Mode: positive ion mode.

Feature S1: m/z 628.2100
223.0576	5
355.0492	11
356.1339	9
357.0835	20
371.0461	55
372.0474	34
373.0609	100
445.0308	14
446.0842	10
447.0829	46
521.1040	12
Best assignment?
Reads as siloxane background ion. A better scan would help confirm this. (p = 0.93). Observed at 981 s.

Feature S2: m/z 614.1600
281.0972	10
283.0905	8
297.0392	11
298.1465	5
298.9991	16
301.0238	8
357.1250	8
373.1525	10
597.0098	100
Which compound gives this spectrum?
Reads as siloxane background ion. A better scan would help confirm this. (p = 0.93). Observed at 869 s.

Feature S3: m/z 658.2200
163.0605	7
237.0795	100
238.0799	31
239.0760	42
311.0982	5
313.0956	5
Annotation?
Formula candidates: C29H37N3NaO13+ 0.16. Observed at 1003 s.

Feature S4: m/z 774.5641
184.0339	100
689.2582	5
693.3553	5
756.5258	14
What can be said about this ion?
Tentative composition C42H81NO9P+. Observed at 767 s.

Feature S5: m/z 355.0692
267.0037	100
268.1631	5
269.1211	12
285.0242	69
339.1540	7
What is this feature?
Reads as siloxane background ion. A better scan would help confirm this. (p = 0.93). Observed at 917 s.

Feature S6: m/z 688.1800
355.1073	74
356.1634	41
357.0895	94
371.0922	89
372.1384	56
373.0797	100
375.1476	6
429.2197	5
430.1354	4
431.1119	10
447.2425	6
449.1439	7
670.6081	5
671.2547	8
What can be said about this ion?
Reads as siloxane background ion. A better scan would help confirm this. (p = 0.93). Observed at 974 s.

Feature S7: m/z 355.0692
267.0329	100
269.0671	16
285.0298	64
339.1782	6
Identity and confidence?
Reads as siloxane background ion. A better scan would help confirm this. (p = 0.93). Observed at 949 s.

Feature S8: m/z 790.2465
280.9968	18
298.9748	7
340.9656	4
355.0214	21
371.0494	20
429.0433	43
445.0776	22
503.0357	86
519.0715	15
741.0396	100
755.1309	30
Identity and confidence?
Reads as siloxane background ion. A better scan would help confirm this. (p = 0.93). Observed at 1030 s.

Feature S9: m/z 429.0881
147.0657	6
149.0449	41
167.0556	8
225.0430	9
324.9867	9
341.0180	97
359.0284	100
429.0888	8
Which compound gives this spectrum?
Reads as siloxane background ion. (p = 0.95). Observed at 914 s.

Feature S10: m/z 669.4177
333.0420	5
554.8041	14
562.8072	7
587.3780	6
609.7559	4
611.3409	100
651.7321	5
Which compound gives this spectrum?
Formula candidates: C31H61N2O13+ 0.10. Observed at 998 s.

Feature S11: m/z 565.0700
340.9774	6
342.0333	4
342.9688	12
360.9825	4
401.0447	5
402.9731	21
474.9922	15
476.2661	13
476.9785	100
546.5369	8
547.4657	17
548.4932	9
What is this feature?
Reads as siloxane background ion. A better scan would help confirm this. (p = 0.93). Observed at 857 s.

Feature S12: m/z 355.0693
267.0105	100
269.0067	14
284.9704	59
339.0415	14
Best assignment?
Reads as siloxane background ion. A better scan would help confirm this. (p = 0.93). Observed at 794 s.

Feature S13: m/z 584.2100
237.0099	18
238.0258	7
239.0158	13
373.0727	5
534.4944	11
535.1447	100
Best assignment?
Formula candidates: C28H35NNaO11+ 0.12. Observed at 872 s.

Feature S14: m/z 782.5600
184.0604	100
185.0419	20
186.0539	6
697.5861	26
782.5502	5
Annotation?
A weak lead: PC 36:5, C44H78NO8P, [M+H]+. What was isolated is the M+2 isotope of that ion. (p = 0.66). Observed at 978 s.

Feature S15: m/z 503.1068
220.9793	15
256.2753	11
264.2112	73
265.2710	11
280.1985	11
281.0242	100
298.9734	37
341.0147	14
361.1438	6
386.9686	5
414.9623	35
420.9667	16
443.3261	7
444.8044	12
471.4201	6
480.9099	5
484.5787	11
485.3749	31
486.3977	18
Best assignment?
Reads as siloxane background ion. A better scan would help confirm this. (p = 0.93). Observed at 842 s.

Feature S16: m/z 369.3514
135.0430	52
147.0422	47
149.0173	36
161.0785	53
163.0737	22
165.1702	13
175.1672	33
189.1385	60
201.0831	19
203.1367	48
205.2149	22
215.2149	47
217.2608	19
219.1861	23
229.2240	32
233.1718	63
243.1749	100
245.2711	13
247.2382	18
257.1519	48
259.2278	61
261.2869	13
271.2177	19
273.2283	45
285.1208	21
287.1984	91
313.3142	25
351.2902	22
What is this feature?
Ion formula C27H45+; adduct and structure open. A better scan would help confirm this. Some main peaks are unassigned, so the spectrum may be mixed. Observed at 785 s.

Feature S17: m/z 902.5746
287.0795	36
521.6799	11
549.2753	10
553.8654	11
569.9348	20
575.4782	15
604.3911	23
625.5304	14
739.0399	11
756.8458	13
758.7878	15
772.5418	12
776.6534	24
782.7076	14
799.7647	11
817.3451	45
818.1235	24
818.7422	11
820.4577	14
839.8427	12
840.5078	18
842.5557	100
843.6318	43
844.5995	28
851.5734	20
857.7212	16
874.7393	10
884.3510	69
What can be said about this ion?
Ion formula C47H85NO13P+; adduct and structure open. This ion alone may not settle the call. Observed at 945 s.

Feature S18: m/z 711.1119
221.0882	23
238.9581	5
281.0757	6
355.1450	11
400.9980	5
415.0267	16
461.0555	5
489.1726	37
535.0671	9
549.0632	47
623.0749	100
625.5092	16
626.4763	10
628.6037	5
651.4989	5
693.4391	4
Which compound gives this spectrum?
Reads as siloxane background ion. A better scan would help confirm this. (p = 0.93). Observed at 828 s.

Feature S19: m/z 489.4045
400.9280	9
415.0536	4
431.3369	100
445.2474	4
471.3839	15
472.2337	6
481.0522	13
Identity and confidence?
Formula candidates: C30H53N2O3+ 0.33. Observed at 964 s.

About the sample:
Mass spectrometer: LTQ Velos ETD
Sample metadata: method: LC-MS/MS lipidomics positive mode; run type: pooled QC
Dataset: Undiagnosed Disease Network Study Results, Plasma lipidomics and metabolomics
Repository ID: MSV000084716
